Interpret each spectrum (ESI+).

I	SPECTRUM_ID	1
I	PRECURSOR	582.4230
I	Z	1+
582.4232, 7 C30H56N5O6+ (precursor); 481.3370, 7; 480.3532, 4; 385.2795, 7; 368.2542, 11; 341.2434, 9; 340.2604, 4; 322.2519, 3;
272.1961, 5; 255.1701, 15 C11H21N5O2+•; 228.1599, 11 C12H22NO3+; 227.1751, 6; 219.1429, 7; 209.1639, 11 C10H19N5+•; 197.1643, 3; 114.0917, 100 C6H12NO+;
113.1076, 3; 96.0813, 6 C6H10N+; 74.0971, 29 C4H12N+; 57.0705, 3
Result: Ion formula probably C30H56N5O6+. This ion alone may not settle the call. Confidence 0.64. Eluted at 5.6 min.

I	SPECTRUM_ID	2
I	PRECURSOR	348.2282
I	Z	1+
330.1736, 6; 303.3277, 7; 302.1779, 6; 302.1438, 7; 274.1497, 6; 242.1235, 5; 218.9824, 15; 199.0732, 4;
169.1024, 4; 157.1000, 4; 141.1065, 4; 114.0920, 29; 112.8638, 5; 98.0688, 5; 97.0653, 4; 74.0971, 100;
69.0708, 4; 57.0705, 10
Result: Ranked ion formulas (unconfirmed): C19H30N3O3+ (38% of fragment height). Low-mass fragments fit 114.0920 C6H12NO+, 74.0971 C4H12N+, 57.0705 C4H9+. Eluted at 5.6 min.

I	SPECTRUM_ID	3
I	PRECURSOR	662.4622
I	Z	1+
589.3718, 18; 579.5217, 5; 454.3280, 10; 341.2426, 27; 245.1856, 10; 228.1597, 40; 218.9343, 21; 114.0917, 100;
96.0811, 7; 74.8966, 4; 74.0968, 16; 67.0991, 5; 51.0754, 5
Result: Low-mass fragments fit 114.0917 C6H12NO+, 96.0811 C6H10N+, 74.0968 C4H12N+. Eluted at 5.8 min.

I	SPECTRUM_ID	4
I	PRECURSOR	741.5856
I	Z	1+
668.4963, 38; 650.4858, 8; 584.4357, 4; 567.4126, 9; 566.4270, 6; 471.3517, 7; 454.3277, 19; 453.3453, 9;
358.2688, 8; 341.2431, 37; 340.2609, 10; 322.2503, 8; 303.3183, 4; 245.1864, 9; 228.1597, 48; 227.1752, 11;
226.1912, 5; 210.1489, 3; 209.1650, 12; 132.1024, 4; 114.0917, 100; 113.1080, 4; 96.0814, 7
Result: Low-mass fragments fit 114.0917 C6H12NO+, 96.0814 C6H10N+. Eluted at 5.8 min.

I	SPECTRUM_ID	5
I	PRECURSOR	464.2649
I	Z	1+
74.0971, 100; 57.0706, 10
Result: Low-mass fragments fit 74.0971 C4H12N+, 57.0706 C4H9+. Eluted at 5.9 min.

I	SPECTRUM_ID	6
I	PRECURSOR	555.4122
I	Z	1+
555.4090, 10 C29H55N4O6+ (precursor); 471.3534, 7; 454.3303, 11 C24H44N3O5+ loss of C5H11NO; 358.2686, 9; 341.2430, 18; 322.2498, 4 C18H32N3O2+; 313.1271, 4; 303.3469, 5;
303.1386, 5 C21H19O2+; 245.9159, 5; 245.1865, 10 C12H25N2O3+; 228.1596, 41 C12H22NO3+; 227.1756, 5 C12H23N2O2+; 209.1660, 8 C12H21N2O+; 182.1879, 4; 170.1540, 9 C10H20NO+;
132.1018, 5 C6H14NO2+; 123.1175, 4 C9H15+; 115.0756, 12 C6H11O2+; 114.0918, 100 C6H12NO+; 100.0760, 11 C5H10NO+; 96.0811, 4 C6H10N+; 93.0704, 4; 74.0970, 36 C4H12N+;
57.0704, 4 C4H9+
Result: Likely formula C29H54N4O6 ([M+H]+, ion C29H55N4O6+). Confidence 0.88. Eluted at 6.0 min.
Ranked candidates for C29H54N4O6 [M+H]+: CCCCC(=O)NCCCCCC(=O)NCCCCCC(=O)NCCCCCC(=O)NCCCCCC(=O)O (in silico) 0.16; not listed 0.84

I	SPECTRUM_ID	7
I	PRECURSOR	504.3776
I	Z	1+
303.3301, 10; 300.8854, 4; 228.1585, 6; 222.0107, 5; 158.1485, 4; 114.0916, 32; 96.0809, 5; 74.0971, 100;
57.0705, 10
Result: Low-mass fragments fit 114.0916 C6H12NO+, 74.0971 C4H12N+, 57.0705 C4H9+. Eluted at 6.2 min.

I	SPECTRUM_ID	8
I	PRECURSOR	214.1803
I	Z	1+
179.1428, 7 C12H19O+ loss of H2O + NH3; 161.1330, 14 C12H17+ loss of 2 H2O + NH3; 158.0273, 41; 141.0005, 100; 137.1325, 3; 135.1168, 4 C10H15+ loss of C2H9NO2; 133.1014, 5 C10H13+ loss of C2H11NO2; 119.0860, 7 C9H11+ loss of C3H13NO2;
109.1014, 12 C8H13+ loss of C4H11NO2; 105.0705, 4; 105.0452, 24; 99.0806, 4; 97.0653, 5 C6H9O+ loss of C6H15NO; 95.0860, 69 C7H11+ loss of C5H13NO2; 95.0496, 36 C6H7O+ loss of C6H17NO; 93.0703, 4 C7H9+ loss of C5H15NO2;
85.0653, 8 C5H9O+ loss of C7H15NO; 83.0861, 12 C6H11+ loss of C6H13NO2; 81.0705, 27 C6H9+ loss of C6H15NO2; 79.0549, 4 C6H7+ loss of C6H17NO2; 77.0392, 7 C6H5+ loss of C6H19NO2; 72.0815, 4; 69.0705, 15 C5H9+ loss of C7H15NO2; 67.0549, 18 C5H7+ loss of C7H17NO2;
57.0706, 11 C4H9+ loss of C8H15NO2; 55.0550, 6 C4H7+ loss of C8H17NO2; 53.0393, 20 C4H5+ loss of C8H19NO2
Result: Ion formula C12H24NO2+; adduct and structure open. Confidence 0.91. Eluted at 6.6 min.

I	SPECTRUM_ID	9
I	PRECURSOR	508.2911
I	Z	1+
114.0918, 4; 74.0971, 100 C4H12N+; 57.0706, 11 C4H9+
Result: Ion formula probably C27H42NO8+. This scan alone may not settle the call. Confidence 0.88. Eluted at 6.7 min.
Ranked candidates for C27H41NO8 [M+H]+: CCCCCC(=O)OC(Cc1ccc(OC(=O)C(C)C)c(OC(=O)C(C)C)c1)(NC(C)CC)C(=O)O 0.08; CCC(C)NC(Cc1ccc(OC(=O)C(C)C)c(OC(=O)C(C)C)c1)(OC(=O)CC(C)(C)C)C(=O)O 0.04; CCCC(=O)OC(Cc1ccc(OC(=O)C(C)CC)c(OC(=O)C(C)CC)c1)(NC(C)CC)C(=O)O 0.03; CCCC(=O)OC(Cc1ccc(OC(=O)CC(C)C)c(OC(=O)CC(C)C)c1)(NC(C)CC)C(=O)O 0.03; not listed 0.82

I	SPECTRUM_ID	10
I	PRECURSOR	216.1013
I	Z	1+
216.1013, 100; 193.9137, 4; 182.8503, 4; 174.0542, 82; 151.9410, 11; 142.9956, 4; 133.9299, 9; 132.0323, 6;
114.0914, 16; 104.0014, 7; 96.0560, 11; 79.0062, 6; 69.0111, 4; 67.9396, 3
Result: Ion formula C13H14NO2+; adduct and structure open. Possibly formed in the source. Eluted at 6.8 min.

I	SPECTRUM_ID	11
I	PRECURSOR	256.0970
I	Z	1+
239.0702, 16 C15H11O3+ loss of NH3; 238.0866, 12 C15H12NO2+ loss of H2O; 221.0598, 11 C15H9O2+ loss of H2O + NH3; 217.8244, 3; 211.0754, 21 C14H11O2+ loss of CH3NO; 195.0807, 18 C14H11O+ loss of CH3NO2; 194.0962, 6 C14H12N+ loss of CH2O3; 167.0857, 100 C13H11+ loss of C2H3NO3;
166.0779, 3; 165.0702, 7 C13H9+ loss of C2H5NO3; 152.0620, 5
Result: Likely formula C15H13NO3 ([M+H]+, ion C15H14NO3+). Confidence 0.86. Eluted at 7.0 min.

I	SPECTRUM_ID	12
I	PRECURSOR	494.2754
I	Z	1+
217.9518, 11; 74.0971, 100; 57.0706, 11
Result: Low-mass fragments fit 74.0971 C4H12N+, 57.0706 C4H9+. Eluted at 7.1 min.

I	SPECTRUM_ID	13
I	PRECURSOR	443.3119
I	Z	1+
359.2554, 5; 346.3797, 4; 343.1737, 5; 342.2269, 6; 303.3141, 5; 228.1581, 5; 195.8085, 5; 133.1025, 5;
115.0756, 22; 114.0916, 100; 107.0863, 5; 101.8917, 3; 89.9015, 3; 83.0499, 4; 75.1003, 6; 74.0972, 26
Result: Ranked ion formulas (unconfirmed): C23H43N2O6+ (55% of fragment height). Top candidate: [M+H]+ of C23H42N2O6. Assuming C23H43N2O6+: main product ions: 359.2554 C18H35N2O5+, 133.1025 C10H13+, 115.0756 C6H11O2+, 114.0916 C6H12NO+, 107.0863 C8H11+, 83.0499 C5H7O+, 74.0972 C4H12N+. Eluted at 7.6 min.

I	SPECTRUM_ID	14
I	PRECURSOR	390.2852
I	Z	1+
303.3423, 4; 231.8263, 3; 217.1432, 12; 217.1178, 5; 114.0920, 3; 74.0971, 100 C4H12N+; 57.0707, 10 C4H9+
Result: Ion formula probably C20H40NO6+. Confidence 0.84. Eluted at 8.0 min.

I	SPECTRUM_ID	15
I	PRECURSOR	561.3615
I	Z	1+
561.3610, 100 C25H49N6O8+ (precursor); 501.9413, 2; 424.1344, 2; 374.8404, 2; 303.3504, 2; 272.0765, 2 C9H12N4O6+•; 266.2786, 2; 74.0972, 13 C4H12N+
Result: Tentatively deferoxamine, CC(=O)N(O)CCCCCNC(=O)CCC(=O)N(O)CCCCCNC(=O)CCC(=O)N(O)CCCCCN (C25H48N6O8, [M+H]+). Confidence 0.61. Eluted at 8.0 min.

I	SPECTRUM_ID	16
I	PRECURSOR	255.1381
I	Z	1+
255.1379, 100 C17H19O2+ (precursor); 240.1153, 6 C16H16O2+•; 237.1288, 5 C17H17O+ loss of H2O; 227.1417, 4; 226.9701, 11; 217.9887, 15; 217.9634, 8; 213.1290, 4 C15H17O+ loss of C2H2O;
209.1324, 12 C16H17+ loss of CH2O2; 195.1370, 7; 195.1178, 6 C15H15+ loss of C2H4O2; 185.0953, 4; 181.1021, 5 C14H13+ loss of C3H6O2; 171.1182, 5 C13H15+ loss of C4H4O2; 123.8426, 3; 120.0579, 4 C8H8O+•;
119.0858, 4 C9H11+ loss of C8H8O2; 91.0548, 6 C7H7+ loss of C10H12O2; 81.0707, 5 C6H9+ loss of C11H10O2; 80.9482, 11; 69.0704, 5 C5H9+ loss of C12H10O2
Result: Ion formula probably C17H19O2+. Confidence 0.89. Eluted at 8.2 min.

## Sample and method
Source given for the study: environmental samples
Instrument: Q Exactive HF
Preparation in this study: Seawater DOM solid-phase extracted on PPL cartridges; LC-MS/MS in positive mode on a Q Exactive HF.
Extract: PPL solid-phase extraction
Setting: ocean cast 12
Method: LC-MS/MS positive mode, Q Exactive HF
Material: seawater dissolved organic matter
Project: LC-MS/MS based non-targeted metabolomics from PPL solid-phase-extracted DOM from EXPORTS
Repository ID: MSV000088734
